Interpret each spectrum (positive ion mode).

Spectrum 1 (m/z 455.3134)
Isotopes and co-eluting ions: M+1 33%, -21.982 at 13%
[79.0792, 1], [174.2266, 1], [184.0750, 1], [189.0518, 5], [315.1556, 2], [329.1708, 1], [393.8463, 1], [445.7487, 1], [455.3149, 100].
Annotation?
Best ion formula, uncertain: C27H44NaO4+. A better scan would help confirm this. Eluted at 1046 s. Energy setting: 32.

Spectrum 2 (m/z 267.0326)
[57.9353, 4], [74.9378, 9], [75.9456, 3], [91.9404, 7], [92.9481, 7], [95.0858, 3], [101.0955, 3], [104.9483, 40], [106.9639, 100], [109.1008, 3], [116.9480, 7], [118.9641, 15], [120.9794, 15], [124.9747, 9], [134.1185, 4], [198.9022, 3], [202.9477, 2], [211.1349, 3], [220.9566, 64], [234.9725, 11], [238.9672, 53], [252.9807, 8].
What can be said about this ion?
Likely inorganic or metal-containing ion. Confidence 0.80. The spectrum may be mixed. Eluted at 1046 s. Energy setting: 32.

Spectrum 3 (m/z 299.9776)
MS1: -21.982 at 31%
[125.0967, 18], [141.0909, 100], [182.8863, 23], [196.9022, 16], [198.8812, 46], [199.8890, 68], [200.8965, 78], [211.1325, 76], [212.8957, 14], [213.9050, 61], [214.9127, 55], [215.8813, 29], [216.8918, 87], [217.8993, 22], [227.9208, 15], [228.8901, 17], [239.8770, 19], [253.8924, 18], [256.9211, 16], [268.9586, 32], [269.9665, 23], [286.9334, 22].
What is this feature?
Likely inorganic or metal-containing ion. Confidence 0.80. Eluted at 1046 s. Energy setting: 32.

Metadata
Source: Homo sapiens
Instrument: Thermo Q Exactive HF-X Orbitrap
Preparation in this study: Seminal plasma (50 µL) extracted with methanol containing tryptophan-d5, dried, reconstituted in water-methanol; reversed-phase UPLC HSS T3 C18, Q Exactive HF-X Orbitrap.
Material: NIST SRM 1950 blood plasma
Run type: standard
Sample: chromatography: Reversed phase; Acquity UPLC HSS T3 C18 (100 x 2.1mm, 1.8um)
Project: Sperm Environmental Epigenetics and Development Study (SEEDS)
